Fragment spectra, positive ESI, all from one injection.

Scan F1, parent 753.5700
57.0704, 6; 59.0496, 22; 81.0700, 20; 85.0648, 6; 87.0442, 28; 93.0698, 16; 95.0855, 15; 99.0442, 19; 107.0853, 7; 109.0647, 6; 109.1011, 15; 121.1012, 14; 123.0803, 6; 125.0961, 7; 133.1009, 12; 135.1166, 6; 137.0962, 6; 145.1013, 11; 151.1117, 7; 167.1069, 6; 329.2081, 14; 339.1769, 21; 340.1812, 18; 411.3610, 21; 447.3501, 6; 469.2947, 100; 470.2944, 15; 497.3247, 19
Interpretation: Fragments with one fitting formula: 109.1011 C8H13+, 107.0853 C8H11+, 95.0855 C7H11+, 93.0698 C7H9+, 87.0442 C4H7O2+, 81.0700 C6H9+, 59.0496 C3H7O+, 57.0704 C4H9+. Formula: undetermined. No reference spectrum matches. RT = 444 s

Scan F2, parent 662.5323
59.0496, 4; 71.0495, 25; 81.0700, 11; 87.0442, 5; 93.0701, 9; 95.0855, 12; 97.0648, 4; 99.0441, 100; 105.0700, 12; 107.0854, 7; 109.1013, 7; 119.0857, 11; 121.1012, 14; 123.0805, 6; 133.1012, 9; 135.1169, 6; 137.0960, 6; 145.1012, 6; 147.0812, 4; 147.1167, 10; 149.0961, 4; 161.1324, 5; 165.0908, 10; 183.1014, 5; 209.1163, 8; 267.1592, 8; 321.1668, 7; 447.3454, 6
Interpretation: Fragments with one fitting formula: 119.0857 C9H11+, 109.1013 C8H13+, 107.0854 C8H11+, 105.0700 C8H9+, 95.0855 C7H11+, 93.0701 C7H9+, 87.0442 C4H7O2+, 81.0700 C6H9+, 71.0495 C4H7O+. Candidate ion formulas, none certain: C40H72NO6+ 0.35. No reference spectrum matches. RT = 442 s

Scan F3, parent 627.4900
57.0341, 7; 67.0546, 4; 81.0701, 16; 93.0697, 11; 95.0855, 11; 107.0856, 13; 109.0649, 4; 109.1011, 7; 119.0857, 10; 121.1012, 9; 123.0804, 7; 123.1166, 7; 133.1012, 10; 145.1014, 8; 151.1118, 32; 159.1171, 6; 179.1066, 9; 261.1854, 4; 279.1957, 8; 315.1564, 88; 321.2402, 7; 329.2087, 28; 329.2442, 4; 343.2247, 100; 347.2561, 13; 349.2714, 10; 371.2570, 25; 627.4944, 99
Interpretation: Fragments with one fitting formula: 159.1171 C12H15+, 123.1166 C9H15+, 119.0857 C9H11+, 109.1011 C8H13+, 107.0856 C8H11+, 95.0855 C7H11+, 93.0697 C7H9+, 81.0701 C6H9+, 57.0341 C3H5O+. Formula: undetermined. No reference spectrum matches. RT = 442 s

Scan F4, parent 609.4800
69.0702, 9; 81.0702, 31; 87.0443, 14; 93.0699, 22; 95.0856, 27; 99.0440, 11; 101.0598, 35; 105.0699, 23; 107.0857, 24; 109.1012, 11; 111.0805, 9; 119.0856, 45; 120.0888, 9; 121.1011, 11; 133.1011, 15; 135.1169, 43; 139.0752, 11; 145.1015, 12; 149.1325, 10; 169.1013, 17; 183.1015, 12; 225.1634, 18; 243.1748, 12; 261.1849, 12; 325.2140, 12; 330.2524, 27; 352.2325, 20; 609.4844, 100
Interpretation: Fragments with one fitting formula: 169.1013 C13H13+, 149.1325 C11H17+, 119.0856 C9H11+, 109.1012 C8H13+, 107.0857 C8H11+, 105.0699 C8H9+, 95.0856 C7H11+, 93.0699 C7H9+, 87.0443 C4H7O2+, 81.0702 C6H9+, 69.0702 C5H9+. Formula: undetermined. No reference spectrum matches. RT = 442 s

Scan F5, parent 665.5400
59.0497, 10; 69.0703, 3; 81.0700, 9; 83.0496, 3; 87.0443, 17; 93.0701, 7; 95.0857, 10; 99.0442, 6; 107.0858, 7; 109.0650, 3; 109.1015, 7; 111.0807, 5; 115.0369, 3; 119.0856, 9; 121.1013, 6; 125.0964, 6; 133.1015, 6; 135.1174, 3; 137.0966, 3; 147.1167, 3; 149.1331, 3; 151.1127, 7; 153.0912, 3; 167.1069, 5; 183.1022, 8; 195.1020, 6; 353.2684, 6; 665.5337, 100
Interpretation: Fragments with one fitting formula: 151.1127 C10H15O+, 149.1331 C11H17+, 137.0966 C9H13O+, 119.0856 C9H11+, 109.1015 C8H13+, 107.0858 C8H11+, 95.0857 C7H11+, 93.0701 C7H9+, 87.0443 C4H7O2+, 83.0496 C5H7O+, 81.0700 C6H9+, 69.0703 C5H9+, 59.0497 C3H7O+. Formula: undetermined. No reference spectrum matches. RT = 445 s

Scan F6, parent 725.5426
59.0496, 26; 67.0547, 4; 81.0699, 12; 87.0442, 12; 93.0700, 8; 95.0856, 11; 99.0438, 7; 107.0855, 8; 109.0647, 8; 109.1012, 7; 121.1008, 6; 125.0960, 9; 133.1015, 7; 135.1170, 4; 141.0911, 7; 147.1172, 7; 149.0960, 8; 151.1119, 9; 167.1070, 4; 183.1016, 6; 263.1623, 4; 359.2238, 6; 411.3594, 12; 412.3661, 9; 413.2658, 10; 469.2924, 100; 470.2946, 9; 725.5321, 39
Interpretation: Ion formula probably C40H79NaO7P+. This ion alone may not settle the call. RT = 444 s

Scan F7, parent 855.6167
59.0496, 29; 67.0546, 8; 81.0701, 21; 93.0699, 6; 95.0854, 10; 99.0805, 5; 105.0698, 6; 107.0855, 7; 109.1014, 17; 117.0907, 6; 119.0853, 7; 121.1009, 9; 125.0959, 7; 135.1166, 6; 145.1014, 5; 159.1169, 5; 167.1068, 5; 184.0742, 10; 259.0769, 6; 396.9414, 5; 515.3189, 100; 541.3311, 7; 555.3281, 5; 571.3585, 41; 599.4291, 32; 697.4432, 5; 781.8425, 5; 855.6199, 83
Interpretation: Fragments with one fitting formula: 159.1169 C12H15+, 119.0853 C9H11+, 109.1014 C8H13+, 107.0855 C8H11+, 105.0698 C8H9+, 95.0854 C7H11+, 93.0699 C7H9+, 81.0701 C6H9+, 67.0546 C5H7+, 59.0496 C3H7O+. Formula: undetermined. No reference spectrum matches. RT = 441 s

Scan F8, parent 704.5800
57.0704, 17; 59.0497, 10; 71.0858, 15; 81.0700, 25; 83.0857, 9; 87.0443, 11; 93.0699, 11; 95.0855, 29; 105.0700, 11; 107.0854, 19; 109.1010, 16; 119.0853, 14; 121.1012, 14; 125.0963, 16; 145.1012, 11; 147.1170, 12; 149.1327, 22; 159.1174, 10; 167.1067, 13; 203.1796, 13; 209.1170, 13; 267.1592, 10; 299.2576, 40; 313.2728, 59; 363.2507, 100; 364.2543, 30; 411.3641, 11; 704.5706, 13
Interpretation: Candidate ion formulas, none certain: C43H78NO6+ 0.62. If right, neutral C43H74O6, [M+NH4]+. Assuming C43H78NO6+: fragment formulas: 411.3641 C29H47O+, 363.2507 C22H35O4+, 313.2728 C19H37O3+, 299.2576 C18H35O3+, 267.1592 C15H23O4+, 209.1170 C12H17O3+, 203.1796 C15H23+, 167.1067 C10H15O2+, 159.1174 C12H15+, 149.1327 C11H17+, 119.0853 C9H11+, 109.1010 C8H13+, 107.0854 C8H11+, 105.0700 C8H9+, 95.0855 C7H11+, 93.0699 C7H9+, 87.0443 C4H7O2+, 83.0857 C6H11+, 81.0700 C6H9+, 71.0858 C5H11+, 59.0497 C3H7O+, 57.0704 C4H9+. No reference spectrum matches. RT = 440 s

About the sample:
Organism or sample type: Homo sapiens
Mass spectrometer: Q Exactive
Study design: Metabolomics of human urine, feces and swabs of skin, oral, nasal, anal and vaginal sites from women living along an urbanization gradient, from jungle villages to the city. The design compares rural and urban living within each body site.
Material: feces
Extract: ethanol-water (9:1)
Clinical group: healthy
Method: C18 positive ESI, Q Exactive
Data set: Amerindians UrbanizationGradient
MassIVE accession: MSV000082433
